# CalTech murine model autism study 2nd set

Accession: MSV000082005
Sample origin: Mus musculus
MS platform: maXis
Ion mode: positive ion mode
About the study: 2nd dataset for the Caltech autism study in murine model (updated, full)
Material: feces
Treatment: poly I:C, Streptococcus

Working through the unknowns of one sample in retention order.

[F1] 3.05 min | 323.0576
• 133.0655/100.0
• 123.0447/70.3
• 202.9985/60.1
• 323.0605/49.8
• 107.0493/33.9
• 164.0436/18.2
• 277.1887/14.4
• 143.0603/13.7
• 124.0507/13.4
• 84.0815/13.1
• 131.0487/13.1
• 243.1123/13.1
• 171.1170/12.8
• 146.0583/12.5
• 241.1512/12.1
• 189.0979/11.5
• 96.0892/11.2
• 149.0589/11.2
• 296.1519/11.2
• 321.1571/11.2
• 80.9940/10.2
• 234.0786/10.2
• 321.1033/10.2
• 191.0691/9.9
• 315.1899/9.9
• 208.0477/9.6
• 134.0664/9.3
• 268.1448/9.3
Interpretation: Low-mass fragments fit 171.1170 C13H15+, 143.0603 C9H7N2+, 107.0493 C7H7O+.

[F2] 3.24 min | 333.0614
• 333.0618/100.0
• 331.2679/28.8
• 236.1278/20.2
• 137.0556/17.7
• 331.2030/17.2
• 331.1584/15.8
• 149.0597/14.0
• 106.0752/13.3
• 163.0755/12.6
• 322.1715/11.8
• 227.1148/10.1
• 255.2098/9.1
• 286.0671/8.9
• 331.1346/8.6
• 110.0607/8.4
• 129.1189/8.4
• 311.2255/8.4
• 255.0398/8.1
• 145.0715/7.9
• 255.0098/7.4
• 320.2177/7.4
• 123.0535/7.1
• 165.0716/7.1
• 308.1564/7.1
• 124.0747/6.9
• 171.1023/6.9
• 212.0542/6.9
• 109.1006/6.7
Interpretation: Composition C12H14N4NaO4S+; not identified further. Another ion of the same compound would help confirm this.

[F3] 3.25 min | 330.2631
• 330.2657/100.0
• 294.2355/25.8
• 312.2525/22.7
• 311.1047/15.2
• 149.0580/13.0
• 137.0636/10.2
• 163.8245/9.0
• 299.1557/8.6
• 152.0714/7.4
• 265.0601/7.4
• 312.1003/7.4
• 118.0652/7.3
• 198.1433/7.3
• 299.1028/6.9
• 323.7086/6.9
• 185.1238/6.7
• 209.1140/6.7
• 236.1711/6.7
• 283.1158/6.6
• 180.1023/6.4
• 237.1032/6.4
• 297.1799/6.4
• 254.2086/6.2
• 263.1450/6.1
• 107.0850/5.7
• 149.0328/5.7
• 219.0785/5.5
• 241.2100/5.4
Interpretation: Precursor loses H2O to 312.2525. Low-mass fragments fit 118.0652 C8H8N+, 107.0850 C8H11+.

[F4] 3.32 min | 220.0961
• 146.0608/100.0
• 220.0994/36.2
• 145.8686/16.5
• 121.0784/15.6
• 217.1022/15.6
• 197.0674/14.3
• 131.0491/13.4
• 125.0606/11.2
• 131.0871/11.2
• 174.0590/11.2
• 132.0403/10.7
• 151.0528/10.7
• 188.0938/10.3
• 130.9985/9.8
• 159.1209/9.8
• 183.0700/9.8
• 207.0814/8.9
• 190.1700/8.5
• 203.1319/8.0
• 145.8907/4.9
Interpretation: Composition C12H14NO3+; not identified further. A better scan would help confirm this.

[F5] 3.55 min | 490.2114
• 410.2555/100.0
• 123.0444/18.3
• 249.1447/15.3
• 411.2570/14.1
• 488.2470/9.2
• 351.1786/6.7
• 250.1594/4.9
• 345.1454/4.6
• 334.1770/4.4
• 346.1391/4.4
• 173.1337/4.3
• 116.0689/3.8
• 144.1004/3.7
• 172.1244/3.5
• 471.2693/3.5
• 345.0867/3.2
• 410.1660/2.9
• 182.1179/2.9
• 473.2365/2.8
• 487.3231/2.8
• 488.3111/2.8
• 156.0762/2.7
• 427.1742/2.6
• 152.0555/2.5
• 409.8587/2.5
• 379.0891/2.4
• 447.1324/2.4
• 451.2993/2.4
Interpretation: Precursor loses SO3 to 410.2555. Low-mass fragments fit 123.0444 C7H7O2+.

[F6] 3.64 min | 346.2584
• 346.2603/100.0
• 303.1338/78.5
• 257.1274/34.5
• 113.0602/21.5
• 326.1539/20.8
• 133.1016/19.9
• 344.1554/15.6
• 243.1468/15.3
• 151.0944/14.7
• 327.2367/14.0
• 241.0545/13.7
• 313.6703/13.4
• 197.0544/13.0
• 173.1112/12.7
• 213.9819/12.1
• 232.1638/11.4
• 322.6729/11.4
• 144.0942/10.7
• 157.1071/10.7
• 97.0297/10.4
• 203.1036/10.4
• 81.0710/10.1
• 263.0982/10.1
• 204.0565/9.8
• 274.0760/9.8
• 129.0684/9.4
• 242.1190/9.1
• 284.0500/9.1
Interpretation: Low-mass fragments fit 133.1016 C10H13+, 113.0602 C6H9O2+.

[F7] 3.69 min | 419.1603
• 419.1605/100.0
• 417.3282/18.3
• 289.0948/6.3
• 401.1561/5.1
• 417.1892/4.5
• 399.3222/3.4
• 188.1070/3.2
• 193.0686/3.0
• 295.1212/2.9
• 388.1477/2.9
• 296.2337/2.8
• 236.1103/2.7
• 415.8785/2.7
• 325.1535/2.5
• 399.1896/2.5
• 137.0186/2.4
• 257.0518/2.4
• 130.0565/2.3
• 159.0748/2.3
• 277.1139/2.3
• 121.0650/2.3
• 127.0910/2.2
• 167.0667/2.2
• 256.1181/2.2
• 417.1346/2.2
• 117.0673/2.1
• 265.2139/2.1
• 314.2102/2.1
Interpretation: Composition C19H28N2NaO5S+; not identified further. Another ion of the same compound would help confirm this.

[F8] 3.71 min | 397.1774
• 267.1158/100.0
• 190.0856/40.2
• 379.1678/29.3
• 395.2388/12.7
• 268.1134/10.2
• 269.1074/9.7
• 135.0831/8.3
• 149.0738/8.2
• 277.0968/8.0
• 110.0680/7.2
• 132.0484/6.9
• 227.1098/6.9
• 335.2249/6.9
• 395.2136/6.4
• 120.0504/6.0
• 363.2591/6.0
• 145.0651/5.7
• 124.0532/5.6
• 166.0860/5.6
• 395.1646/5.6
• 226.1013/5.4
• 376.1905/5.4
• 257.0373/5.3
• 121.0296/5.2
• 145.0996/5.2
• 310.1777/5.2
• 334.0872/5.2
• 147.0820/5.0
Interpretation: Ion C19H29N2O5S+, likely [M+H]+ of C19H28N2O5S; structure open. A better scan would help confirm this.
Annotated peaks: 132.0484: C5H10NOS+ | 135.0831: C6H15OS+ | 145.0651: C10H9O+ | 149.0738: C5H13N2OS+ | 166.0860: C9H12NO2+ | 190.0856: C11H12NO2+ | 227.1098: C12H19O2S+ | 267.1158: C13H19N2O2S+ | 268.1134: C14H20O3S+• | 379.1678: C19H27N2O4S+
Ranked candidates for C19H28N2O5S [M+H]+: CC(C)(CO)C(O)C(=O)NCCC(=O)NCCSC(=O)Cc1ccccc1 (in silico) 0.17 | not listed 0.83

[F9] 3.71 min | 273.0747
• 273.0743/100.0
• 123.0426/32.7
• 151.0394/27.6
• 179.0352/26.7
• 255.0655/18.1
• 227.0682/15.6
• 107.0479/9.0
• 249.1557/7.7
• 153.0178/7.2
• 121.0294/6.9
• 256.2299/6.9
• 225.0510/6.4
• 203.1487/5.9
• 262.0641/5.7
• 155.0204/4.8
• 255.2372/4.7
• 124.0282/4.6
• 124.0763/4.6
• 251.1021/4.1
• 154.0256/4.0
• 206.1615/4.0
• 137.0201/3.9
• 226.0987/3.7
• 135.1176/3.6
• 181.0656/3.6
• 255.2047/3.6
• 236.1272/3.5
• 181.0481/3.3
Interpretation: Composition C15H13O5+; not identified further.

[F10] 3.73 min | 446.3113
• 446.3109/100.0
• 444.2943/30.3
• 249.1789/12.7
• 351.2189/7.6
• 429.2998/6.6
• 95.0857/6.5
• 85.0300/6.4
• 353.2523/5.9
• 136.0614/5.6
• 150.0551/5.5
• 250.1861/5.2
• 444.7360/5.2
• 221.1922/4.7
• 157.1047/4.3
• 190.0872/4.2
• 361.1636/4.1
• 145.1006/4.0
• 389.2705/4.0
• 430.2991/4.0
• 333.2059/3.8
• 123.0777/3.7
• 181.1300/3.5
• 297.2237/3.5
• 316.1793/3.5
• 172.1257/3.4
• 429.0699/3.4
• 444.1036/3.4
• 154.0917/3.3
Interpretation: Low-mass fragments fit 145.1006 C11H13+, 136.0614 C5H6N5+, 95.0857 C7H11+. Possible markers: 136.0614 (protonated adenine).

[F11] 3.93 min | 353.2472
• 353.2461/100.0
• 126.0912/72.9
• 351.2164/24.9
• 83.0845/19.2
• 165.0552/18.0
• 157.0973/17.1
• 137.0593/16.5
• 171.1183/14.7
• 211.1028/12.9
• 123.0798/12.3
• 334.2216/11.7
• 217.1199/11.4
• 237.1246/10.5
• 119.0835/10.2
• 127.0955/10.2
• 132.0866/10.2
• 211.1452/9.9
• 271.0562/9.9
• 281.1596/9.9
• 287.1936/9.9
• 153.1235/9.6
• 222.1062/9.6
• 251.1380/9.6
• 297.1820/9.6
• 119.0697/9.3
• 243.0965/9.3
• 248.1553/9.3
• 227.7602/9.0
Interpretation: Best ion formula, uncertain: C24H33O2+. Possibly formed in the source. Much of the strong signal is not assigned to this ion.

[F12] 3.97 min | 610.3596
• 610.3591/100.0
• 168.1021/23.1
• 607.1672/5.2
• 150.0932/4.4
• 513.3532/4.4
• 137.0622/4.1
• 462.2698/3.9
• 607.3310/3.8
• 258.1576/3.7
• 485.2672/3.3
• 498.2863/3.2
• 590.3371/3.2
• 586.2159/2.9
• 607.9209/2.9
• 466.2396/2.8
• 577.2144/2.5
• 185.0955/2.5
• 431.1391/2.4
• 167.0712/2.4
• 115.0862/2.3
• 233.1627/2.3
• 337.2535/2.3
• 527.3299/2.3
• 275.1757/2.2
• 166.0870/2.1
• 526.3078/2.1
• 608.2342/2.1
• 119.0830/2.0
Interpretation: Low-mass fragments fit 168.1021 C9H14NO2+, 115.0862 C5H11N2O+.

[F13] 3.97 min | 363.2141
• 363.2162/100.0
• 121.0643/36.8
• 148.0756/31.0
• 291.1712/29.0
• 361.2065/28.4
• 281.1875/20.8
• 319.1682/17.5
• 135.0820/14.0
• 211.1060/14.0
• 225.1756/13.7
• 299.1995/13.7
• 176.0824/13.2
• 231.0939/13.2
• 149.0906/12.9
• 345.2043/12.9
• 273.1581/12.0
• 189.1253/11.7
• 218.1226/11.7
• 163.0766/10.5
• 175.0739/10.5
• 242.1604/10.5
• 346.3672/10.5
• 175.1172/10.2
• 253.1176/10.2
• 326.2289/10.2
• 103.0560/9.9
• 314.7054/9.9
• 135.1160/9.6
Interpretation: Precursor loses H2O to 345.2043. Low-mass fragments fit 135.1160 C10H15+.

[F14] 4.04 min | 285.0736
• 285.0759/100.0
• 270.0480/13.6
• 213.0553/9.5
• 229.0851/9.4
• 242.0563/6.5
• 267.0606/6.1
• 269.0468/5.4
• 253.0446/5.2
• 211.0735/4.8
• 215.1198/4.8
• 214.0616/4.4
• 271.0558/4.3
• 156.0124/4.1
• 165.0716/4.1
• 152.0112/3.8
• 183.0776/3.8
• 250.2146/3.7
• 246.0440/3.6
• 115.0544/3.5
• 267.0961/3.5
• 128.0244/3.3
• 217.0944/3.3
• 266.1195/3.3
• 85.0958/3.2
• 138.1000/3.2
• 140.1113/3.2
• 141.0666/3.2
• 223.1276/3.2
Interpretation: Precursor loses C2H2O3 to 211.0735. Low-mass fragments fit 115.0544 C9H7+.

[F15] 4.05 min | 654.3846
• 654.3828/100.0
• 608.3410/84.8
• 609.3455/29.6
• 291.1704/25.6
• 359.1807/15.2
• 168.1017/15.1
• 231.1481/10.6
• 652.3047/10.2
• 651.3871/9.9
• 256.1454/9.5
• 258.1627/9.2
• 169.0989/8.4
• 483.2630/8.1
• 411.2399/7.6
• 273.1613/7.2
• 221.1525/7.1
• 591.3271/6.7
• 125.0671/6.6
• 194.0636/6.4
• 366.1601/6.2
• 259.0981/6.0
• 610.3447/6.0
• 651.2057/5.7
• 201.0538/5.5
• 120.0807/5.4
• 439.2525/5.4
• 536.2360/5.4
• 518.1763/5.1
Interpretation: Precursor loses C2H6O to 608.3410. Low-mass fragments fit 120.0807 C8H10N+.

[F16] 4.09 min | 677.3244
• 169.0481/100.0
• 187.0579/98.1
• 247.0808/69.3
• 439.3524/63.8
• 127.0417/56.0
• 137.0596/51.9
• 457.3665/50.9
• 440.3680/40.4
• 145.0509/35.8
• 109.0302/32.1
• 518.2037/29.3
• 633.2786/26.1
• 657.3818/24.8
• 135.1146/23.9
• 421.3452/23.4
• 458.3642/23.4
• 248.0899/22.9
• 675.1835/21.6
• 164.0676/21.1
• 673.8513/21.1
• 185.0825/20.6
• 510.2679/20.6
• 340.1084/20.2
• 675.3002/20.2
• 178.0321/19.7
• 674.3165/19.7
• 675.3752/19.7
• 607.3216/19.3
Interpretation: Low-mass fragments fit 145.0509 C7H5N4+.

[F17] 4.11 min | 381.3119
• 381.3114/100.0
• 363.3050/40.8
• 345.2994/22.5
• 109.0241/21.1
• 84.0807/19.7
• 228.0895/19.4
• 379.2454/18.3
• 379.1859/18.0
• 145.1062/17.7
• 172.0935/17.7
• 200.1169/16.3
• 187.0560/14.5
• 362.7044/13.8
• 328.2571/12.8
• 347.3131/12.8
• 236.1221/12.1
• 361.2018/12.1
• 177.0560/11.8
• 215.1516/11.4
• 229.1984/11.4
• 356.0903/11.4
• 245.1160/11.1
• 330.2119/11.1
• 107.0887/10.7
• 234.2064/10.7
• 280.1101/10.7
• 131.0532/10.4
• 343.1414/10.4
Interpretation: Low-mass fragments fit 84.0807 C5H10N+. Possible markers: 84.0807 (lysine or pipecolate immonium).

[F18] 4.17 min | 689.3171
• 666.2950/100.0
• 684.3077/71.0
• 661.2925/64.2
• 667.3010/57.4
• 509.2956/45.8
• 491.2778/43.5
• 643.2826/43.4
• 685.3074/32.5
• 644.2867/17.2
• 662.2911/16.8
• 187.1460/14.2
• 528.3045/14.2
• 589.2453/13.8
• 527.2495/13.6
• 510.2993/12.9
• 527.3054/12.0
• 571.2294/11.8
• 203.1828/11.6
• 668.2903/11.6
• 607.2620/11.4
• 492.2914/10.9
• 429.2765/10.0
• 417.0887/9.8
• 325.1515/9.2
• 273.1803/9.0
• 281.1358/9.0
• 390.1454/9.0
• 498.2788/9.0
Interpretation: Unknown.

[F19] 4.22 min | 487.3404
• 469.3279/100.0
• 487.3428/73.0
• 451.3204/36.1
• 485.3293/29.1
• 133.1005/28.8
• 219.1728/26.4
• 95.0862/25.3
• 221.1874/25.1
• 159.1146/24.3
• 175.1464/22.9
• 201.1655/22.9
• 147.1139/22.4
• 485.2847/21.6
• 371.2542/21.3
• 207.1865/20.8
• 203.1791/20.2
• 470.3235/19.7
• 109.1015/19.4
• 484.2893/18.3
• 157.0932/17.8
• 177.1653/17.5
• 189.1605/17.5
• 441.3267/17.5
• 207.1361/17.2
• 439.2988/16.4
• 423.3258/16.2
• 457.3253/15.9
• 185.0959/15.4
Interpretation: Composition C30H47O5+; not identified further.
